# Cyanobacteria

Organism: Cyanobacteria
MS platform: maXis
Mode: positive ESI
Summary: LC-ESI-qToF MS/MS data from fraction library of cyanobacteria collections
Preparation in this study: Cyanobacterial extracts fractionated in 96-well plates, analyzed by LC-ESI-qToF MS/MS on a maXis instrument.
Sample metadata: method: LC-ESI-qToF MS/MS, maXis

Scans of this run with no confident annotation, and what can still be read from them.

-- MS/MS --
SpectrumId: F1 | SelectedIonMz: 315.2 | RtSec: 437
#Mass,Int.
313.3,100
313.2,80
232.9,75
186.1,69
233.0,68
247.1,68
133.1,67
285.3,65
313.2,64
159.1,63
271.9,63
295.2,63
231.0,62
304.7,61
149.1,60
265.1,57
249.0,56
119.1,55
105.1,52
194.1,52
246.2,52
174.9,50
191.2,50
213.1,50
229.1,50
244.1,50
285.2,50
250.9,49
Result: Tentative composition C14H32N2NaO4+. Another ion of the same compound would help confirm this.

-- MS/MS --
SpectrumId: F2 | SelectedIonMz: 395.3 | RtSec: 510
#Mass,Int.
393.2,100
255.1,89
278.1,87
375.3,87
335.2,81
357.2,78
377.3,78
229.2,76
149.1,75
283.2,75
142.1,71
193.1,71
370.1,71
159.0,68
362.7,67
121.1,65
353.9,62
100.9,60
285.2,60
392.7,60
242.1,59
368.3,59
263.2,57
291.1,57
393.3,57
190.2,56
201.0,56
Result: Tentative composition C25H40NaO2+. Another ion of the same compound would help confirm this.

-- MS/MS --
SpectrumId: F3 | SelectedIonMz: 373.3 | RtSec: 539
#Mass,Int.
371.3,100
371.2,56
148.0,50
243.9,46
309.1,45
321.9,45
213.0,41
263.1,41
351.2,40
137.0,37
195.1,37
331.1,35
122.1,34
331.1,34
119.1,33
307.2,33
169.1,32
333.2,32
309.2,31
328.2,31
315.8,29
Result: Tentative composition C23H42NaO2+. Another ion of the same compound would help confirm this.

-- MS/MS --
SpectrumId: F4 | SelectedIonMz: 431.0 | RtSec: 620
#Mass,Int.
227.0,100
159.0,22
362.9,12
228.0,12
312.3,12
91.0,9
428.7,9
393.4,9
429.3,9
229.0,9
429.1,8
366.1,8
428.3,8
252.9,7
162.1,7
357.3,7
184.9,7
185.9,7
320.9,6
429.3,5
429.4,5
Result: Reads as inorganic or metal-containing ion. Confidence 0.80.

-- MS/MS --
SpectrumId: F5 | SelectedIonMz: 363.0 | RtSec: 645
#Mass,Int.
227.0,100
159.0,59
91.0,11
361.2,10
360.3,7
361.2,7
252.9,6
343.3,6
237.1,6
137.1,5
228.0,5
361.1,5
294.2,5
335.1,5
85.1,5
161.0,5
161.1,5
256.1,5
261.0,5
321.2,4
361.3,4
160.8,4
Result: Reads as inorganic or metal-containing ion. Confidence 0.80.

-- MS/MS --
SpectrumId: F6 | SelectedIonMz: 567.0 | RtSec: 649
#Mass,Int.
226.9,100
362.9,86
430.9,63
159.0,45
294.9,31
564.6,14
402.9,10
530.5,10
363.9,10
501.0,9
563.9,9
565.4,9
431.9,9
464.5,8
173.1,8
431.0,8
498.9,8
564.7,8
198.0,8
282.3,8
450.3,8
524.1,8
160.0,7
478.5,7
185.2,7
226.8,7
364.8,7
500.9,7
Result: Reads as inorganic or metal-containing ion. A better scan would help confirm this. Confidence 0.52.

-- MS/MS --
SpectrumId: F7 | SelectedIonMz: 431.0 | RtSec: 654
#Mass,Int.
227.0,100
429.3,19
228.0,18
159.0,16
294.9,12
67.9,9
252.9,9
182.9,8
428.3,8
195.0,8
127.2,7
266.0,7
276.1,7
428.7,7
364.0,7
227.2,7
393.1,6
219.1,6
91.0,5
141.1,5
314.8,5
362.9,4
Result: Reads as inorganic or metal-containing ion. A better scan would help confirm this. Confidence 0.75.

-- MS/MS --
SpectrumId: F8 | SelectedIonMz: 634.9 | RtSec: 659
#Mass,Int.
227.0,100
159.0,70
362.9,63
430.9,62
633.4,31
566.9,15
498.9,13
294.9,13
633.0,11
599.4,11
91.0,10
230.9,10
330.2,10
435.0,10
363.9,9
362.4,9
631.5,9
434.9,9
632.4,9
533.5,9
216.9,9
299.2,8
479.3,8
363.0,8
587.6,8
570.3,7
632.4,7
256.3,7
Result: Reads as inorganic or metal-containing ion. Confidence 0.80.

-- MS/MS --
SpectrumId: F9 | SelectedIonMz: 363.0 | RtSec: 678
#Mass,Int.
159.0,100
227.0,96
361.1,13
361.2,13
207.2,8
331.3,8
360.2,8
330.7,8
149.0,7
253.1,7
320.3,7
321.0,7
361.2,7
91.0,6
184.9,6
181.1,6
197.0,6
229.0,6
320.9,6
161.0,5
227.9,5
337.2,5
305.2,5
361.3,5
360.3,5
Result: Reads as inorganic or metal-containing ion. Confidence 0.80.

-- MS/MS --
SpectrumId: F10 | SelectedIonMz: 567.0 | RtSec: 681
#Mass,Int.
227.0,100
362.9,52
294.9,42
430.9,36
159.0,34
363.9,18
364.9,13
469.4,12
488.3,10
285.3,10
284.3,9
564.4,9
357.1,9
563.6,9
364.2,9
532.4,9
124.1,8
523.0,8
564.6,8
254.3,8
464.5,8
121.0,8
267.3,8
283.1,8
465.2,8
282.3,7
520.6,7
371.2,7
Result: Reads as inorganic or metal-containing ion. A better scan would help confirm this. Confidence 0.78.

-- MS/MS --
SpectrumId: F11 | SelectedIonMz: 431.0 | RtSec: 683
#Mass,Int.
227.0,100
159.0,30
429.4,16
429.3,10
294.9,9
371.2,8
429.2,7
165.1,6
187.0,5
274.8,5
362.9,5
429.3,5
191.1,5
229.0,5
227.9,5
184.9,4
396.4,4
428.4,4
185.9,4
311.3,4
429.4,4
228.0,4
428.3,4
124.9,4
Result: Reads as inorganic or metal-containing ion. Confidence 0.80.

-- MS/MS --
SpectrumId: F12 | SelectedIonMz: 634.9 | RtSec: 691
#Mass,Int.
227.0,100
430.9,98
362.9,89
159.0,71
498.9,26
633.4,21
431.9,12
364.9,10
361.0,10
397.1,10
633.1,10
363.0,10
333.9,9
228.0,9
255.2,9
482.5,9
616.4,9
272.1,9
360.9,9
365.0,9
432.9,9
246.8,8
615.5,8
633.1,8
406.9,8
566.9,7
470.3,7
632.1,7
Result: Reads as inorganic or metal-containing ion. Confidence 0.80.

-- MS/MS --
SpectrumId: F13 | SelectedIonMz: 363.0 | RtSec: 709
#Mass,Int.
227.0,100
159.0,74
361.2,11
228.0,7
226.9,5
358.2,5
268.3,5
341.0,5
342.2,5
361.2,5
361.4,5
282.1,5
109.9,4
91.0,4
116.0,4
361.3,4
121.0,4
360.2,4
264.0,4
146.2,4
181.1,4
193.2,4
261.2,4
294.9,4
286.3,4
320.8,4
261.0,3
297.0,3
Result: Reads as inorganic or metal-containing ion. Confidence 0.80.

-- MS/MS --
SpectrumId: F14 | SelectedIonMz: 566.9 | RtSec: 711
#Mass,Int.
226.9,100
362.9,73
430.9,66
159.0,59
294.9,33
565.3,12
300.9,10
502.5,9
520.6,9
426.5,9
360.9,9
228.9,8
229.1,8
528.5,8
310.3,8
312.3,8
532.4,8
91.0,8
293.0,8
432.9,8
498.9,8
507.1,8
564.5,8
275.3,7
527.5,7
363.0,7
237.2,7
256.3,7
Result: Reads as inorganic or metal-containing ion. A better scan would help confirm this. Confidence 0.56.

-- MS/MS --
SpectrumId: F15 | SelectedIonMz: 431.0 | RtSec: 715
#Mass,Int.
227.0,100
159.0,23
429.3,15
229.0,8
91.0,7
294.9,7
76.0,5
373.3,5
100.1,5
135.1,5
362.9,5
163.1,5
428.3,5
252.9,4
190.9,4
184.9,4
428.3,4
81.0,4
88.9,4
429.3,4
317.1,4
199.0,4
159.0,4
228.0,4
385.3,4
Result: Reads as inorganic or metal-containing ion. A better scan would help confirm this. Confidence 0.77.

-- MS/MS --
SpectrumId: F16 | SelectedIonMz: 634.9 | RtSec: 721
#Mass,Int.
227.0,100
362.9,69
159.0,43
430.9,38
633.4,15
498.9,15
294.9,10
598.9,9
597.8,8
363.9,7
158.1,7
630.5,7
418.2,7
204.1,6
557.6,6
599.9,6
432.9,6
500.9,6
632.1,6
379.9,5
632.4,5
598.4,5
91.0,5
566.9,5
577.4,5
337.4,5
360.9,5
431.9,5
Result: Reads as inorganic or metal-containing ion. Confidence 0.80.

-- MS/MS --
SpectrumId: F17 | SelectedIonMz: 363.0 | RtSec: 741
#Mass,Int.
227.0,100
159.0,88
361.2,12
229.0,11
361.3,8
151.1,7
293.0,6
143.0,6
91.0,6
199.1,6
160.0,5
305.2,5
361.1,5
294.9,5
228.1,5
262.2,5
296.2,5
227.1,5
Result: Reads as inorganic or metal-containing ion. Confidence 0.80.

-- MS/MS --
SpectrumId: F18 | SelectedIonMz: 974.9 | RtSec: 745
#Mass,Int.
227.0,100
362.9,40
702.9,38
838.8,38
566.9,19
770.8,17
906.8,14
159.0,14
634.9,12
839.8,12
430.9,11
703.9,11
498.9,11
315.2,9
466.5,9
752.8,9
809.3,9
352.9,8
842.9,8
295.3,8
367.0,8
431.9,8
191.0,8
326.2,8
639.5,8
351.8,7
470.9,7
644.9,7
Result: Tentative composition C62H120NO6+.

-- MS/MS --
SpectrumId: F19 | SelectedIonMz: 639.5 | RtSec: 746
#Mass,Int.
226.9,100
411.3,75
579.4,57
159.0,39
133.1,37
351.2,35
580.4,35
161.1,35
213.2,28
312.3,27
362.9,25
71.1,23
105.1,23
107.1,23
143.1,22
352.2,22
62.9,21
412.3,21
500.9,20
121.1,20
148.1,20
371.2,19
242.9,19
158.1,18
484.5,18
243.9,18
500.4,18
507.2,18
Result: Tentative composition C38H71O7+. Another ion of the same compound would help confirm this.
